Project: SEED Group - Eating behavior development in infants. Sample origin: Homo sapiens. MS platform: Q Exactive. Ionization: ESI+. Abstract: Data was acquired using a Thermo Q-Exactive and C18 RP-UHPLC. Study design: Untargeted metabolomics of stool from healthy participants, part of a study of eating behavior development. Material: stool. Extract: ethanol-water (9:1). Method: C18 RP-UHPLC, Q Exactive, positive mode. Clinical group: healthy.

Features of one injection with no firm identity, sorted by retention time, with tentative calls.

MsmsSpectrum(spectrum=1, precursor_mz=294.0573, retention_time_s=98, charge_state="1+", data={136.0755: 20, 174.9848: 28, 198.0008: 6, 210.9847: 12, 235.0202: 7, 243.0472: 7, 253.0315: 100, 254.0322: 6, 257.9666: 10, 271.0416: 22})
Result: Small ions: 136.0755 C8H10NO+. Possible markers: 136.0755 (tyrosine immonium). Tentative formulas, best first: C17H12NO2S+ (score 0.39, explains 64%). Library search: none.

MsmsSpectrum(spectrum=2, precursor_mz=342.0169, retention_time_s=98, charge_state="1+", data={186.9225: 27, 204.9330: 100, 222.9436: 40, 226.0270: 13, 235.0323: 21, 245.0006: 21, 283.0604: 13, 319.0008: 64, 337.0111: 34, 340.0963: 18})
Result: No formula scored well. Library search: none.

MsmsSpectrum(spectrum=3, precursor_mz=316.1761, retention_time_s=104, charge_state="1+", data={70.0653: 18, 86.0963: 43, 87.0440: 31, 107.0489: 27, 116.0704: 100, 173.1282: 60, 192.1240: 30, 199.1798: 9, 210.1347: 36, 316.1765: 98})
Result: Ion formula probably C15H26NO6+. This scan alone may not settle the call.
Annotated peaks: m/z 316.1765 precursor; m/z 116.0704 C5H10NO2+; m/z 107.0489 C7H7O+; m/z 87.0440 C4H7O2+; m/z 86.0963 C5H12N+; m/z 70.0653 C4H8N+

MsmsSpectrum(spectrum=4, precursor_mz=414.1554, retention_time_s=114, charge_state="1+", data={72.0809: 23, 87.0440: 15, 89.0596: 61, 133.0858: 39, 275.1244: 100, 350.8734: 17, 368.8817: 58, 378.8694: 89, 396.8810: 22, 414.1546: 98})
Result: Small ions: 89.0596 C4H9O2+, 87.0440 C4H7O2+, 72.0809 C4H10N+. Possible markers: 89.0596 (polyethylene glycol unit). No formula scored well. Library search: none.

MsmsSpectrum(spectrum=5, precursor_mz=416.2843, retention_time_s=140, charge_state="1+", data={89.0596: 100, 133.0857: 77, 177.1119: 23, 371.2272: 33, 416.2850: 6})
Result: Likely formula C18H38O9 ([M+NH4]+, ion C18H42NO9+).
Annotated peaks: m/z 416.2850 precursor; m/z 371.2272 C16H35O9+ loss of C2H7N; m/z 177.1119 C8H17O4+; m/z 89.0596 C4H9O2+
Possible structures for C18H38O9 [M+NH4]+ (probability): 3,6,9,12,15,18,21,24-octaoxahexacosan-1-ol, CCOCCOCCOCCOCCOCCOCCOCCOCCO (0.41); not listed (0.59)

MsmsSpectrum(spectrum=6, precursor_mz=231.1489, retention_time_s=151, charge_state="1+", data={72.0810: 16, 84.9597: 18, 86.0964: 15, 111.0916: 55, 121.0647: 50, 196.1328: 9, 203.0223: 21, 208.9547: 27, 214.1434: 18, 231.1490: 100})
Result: Ion formula probably C14H19N2O+.
Annotated peaks: m/z 231.1490 precursor; m/z 121.0647 C8H9O+; m/z 111.0916 C6H11N2+; m/z 86.0964 C5H12N+; m/z 72.0810 C4H10N+

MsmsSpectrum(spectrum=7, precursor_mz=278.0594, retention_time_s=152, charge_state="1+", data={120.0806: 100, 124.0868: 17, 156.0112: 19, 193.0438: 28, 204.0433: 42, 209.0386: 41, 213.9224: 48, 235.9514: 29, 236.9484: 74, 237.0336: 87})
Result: Small ions: 124.0868 C6H10N3+, 120.0806 C8H10N+. Possible markers: 120.0806 (phenylalanine immonium). No formula scored well. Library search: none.

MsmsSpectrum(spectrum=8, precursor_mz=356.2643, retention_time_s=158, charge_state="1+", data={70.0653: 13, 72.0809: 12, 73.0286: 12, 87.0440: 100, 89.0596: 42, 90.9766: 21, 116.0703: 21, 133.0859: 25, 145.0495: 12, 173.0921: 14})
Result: Ion formula probably C17H34N5O3+. May be an in-source fragment.
Annotated peaks: m/z 173.0921 C7H13N2O3+; m/z 116.0703 C5H10NO2+; m/z 87.0440 C4H7O2+; m/z 73.0286 C3H5O2+; m/z 72.0809 C4H10N+; m/z 70.0653 C4H8N+
